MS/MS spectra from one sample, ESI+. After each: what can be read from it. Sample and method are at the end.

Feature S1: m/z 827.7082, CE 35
top (>50%) at m/z 827.7079 [C51H96NaO6+ (precursor)].
low (<5%) at m/z 91.9660, 91.9697, 95.0851 [C7H11+], 109.1007 [C8H13+], 239.2358 [C16H31O+], 344.6710, 523.4718 [C33H63O4+], 545.4520 [C33H62NaO4+], 549.4872 [C35H65O4+], 551.5013, 571.4680 [C35H64NaO4+], 577.5179 [C37H69O4+], 599.4994 [C37H68NaO4+], 737.8300.
Identity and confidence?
C51H96NaO6+; most likely C51H96O6 as [M+Na]+. No structure assigned. Likely class: Glycerolipids. Elutes at 12.4 min.

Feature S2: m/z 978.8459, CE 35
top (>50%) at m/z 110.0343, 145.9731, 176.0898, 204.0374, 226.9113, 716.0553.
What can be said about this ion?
Best ion formula, uncertain: C63H112NO6+. Much of the strong signal is not assigned to this ion. Elutes at 12.3 min.

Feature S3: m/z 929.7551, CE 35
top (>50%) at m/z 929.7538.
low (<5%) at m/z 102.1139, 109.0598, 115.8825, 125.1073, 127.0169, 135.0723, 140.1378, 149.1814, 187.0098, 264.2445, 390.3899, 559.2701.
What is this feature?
Best ion formula, uncertain: C61H101O6+. This scan alone may not settle the call. Elutes at 12.4 min.

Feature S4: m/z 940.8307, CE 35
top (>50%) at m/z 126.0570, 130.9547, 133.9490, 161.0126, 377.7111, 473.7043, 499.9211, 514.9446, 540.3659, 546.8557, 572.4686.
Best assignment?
Best ion formula, uncertain: C60H110NO6+. Much of the strong signal is not assigned to this ion. Elutes at 12.3 min.

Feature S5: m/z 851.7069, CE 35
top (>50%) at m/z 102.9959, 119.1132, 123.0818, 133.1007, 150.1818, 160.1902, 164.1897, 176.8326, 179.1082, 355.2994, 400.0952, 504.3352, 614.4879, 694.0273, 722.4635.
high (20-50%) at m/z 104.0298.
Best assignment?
Ion formula C53H96NaO6+; adduct and structure open. This ion alone may not settle the call. Much of the strong signal is not assigned to this ion. Elutes at 12.2 min.

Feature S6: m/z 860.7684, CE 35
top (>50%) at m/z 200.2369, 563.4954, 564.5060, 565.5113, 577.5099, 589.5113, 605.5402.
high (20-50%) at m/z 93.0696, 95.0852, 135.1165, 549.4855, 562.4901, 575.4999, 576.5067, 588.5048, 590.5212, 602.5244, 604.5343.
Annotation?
Ion formula C54H102NO6+; adduct and structure open. Elutes at 12.4 min.

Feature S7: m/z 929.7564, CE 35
top (>50%) at m/z 929.7544 [C59H102NaO6+ (precursor)].
low (<5%) at m/z 95.0851 [C7H11+], 121.1007 [C9H13+], 262.2516, 264.2685, 339.2888 [C21H39O3+], 603.5325, 625.5165, 647.5000, 673.5149 [C43H70NaO4+], 866.8308.
Best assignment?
Best ion formula, uncertain: C59H102NaO6+. Elutes at 12.3 min.

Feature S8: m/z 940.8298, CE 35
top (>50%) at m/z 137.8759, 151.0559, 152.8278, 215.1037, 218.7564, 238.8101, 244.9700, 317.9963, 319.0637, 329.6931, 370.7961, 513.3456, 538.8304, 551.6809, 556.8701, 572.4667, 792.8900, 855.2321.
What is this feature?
Best ion formula, uncertain: C60H110NO6+. Much of the strong signal is not assigned to this ion. Elutes at 12.3 min.

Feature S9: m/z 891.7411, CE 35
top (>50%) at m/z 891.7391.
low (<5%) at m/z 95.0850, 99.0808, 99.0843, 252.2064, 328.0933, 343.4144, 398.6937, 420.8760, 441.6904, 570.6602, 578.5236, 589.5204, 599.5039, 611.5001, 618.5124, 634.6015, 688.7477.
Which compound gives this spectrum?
Ion formula C56H100NaO6+; adduct and structure open. This scan alone may not settle the call. Elutes at 12.3 min.

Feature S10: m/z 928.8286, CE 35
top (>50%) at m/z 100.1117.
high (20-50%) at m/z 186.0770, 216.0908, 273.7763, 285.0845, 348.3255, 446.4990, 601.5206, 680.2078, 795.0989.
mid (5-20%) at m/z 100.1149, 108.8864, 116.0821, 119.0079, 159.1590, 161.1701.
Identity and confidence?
Ion formula C59H110NO6+; adduct and structure open. This scan alone may not settle the call. Much of the strong signal is not assigned to this ion. Elutes at 12.4 min.

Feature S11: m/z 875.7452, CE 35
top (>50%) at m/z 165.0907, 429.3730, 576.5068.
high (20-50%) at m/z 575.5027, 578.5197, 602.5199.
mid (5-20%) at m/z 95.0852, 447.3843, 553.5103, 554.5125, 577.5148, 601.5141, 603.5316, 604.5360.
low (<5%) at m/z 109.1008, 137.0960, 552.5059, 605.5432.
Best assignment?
By mass alone: 165.0907 C10H13O2+, 95.0852 C7H11+. The spectrum may be mixed. Elutes at 12.3 min.

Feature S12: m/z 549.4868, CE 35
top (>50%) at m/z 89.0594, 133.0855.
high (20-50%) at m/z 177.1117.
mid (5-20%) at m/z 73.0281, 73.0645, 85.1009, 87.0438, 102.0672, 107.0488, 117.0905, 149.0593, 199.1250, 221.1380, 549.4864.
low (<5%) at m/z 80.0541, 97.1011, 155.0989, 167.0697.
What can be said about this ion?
By mass alone: 133.0855 C6H13O3+, 117.0905 C6H13O2+, 107.0488 C7H7O+, 89.0594 C4H9O2+, 87.0438 C4H7O2+, 85.1009 C6H13+, 73.0645 C4H9O+, 73.0281 C3H5O2+. Possible markers: 133.0855 (polyethylene glycol unit), 89.0594 (polyethylene glycol unit). Elutes at 12.3 min.

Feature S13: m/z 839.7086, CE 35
top (>50%) at m/z 839.7072 [C52H96NaO6+ (precursor)].
low (<5%) at m/z 95.0851 [C7H11+], 123.1159 [C9H15+], 220.8630, 247.7610, 265.2803, 268.7258, 298.3027, 519.1735, 535.4694, 537.4864 [C34H65O4+], 557.4511 [C34H62NaO4+], 559.4689, 561.4878 [C36H65O4+], 575.5040, 583.4694 [C36H64NaO4+], 597.4816 [C37H66NaO4+], 811.8143.
Best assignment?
C52H96NaO6+; most likely C52H96O6 as [M+Na]+. No structure assigned. Likely class: Glycerolipids. This scan alone may not settle the call. Elutes at 12.3 min.

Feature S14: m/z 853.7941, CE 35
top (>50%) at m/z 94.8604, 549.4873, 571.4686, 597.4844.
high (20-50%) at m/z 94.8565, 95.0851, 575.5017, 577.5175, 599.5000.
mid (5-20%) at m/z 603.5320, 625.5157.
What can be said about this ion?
Best ion formula, uncertain: C52H105N2O6+. This ion alone may not settle the call. The spectrum may be mixed. Elutes at 12.3 min.

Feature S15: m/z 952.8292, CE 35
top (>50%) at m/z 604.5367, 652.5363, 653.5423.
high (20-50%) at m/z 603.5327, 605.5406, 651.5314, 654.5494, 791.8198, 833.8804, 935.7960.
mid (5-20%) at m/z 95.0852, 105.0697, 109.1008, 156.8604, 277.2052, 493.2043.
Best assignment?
Ion formula C61H110NO6+; adduct and structure open. Elutes at 12.3 min.

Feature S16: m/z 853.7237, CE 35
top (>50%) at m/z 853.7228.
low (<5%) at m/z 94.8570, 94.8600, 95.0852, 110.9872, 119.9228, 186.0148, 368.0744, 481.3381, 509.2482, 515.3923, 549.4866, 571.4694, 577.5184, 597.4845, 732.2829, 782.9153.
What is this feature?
Ion formula C53H98NaO6+; adduct and structure open. This ion alone may not settle the call. Elutes at 12.3 min.

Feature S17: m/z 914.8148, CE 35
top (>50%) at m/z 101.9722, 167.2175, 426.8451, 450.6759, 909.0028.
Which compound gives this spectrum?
Best ion formula, uncertain: C58H108NO6+. Much of the strong signal is not assigned to this ion. Elutes at 12.2 min.

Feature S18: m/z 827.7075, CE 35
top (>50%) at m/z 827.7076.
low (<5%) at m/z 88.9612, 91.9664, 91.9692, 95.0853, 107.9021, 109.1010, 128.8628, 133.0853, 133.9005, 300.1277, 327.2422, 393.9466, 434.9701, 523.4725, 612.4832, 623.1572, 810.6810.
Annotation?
Best ion formula, uncertain: C51H96NaO6+. This scan alone may not settle the call. Elutes at 12.3 min.

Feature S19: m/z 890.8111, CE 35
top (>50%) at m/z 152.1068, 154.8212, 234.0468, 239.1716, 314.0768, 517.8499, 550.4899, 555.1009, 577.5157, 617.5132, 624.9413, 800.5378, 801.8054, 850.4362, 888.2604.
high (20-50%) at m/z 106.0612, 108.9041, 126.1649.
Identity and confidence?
Best ion formula, uncertain: C56H108NO6+. This scan alone may not settle the call. Much of the strong signal is not assigned to this ion. Elutes at 12.4 min.

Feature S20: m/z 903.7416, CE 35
top (>50%) at m/z 133.0855, 578.5234, 600.5051, 622.4893 [C39H67NaO4+•], 647.4999 [C41H68NaO4+], 648.5049 [C41H69NaO4+•], 887.6656.
high (20-50%) at m/z 93.0695 [C7H9+], 95.0853 [C7H11+], 97.1009 [C7H13+], 117.0908 [C6H13O2+], 177.1116, 313.2741, 341.3414 [C22H45O2+], 577.5176 [C37H69O4+], 599.4988 [C37H68NaO4+], 626.5215 [C39H71NaO4+•], 841.8234.
Best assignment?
Best ion formula, uncertain: C57H100NaO6+. Elutes at 12.3 min.

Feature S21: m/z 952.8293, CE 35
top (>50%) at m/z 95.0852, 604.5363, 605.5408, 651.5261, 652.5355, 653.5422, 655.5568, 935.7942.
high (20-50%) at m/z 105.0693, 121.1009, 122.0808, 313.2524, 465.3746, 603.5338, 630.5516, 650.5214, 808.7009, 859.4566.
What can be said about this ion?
Ion formula C61H110NO6+; adduct and structure open. Elutes at 12.4 min.

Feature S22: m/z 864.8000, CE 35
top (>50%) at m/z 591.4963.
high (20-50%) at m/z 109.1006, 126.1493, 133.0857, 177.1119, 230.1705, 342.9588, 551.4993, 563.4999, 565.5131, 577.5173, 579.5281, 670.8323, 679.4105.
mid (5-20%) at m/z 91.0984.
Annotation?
Ion formula C54H106NO6+; adduct and structure open. Elutes at 12.4 min.

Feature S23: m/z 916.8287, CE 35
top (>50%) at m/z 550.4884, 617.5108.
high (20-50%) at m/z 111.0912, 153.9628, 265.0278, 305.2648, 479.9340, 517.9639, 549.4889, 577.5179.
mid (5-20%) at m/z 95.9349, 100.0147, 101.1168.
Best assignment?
Best ion formula, uncertain: C58H110NO6+. This scan alone may not settle the call. Elutes at 12.4 min.

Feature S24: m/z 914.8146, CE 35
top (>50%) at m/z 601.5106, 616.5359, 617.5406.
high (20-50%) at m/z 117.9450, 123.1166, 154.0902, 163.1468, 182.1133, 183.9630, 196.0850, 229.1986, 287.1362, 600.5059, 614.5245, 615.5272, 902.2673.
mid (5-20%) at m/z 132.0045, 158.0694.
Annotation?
Ion formula C58H108NO6+; adduct and structure open. Elutes at 12.3 min.

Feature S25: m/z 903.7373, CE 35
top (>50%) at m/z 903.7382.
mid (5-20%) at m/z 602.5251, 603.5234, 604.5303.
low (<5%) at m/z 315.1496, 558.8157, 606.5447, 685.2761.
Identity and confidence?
Best ion formula, uncertain: C59H99O6+. This scan alone may not settle the call. The spectrum may be mixed. Elutes at 12.4 min.

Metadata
Mass spectrometer: Obitrap ID-X Tribrid
Run type: pooled QC
Method: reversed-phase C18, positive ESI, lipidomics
This injection: material: Bone
Data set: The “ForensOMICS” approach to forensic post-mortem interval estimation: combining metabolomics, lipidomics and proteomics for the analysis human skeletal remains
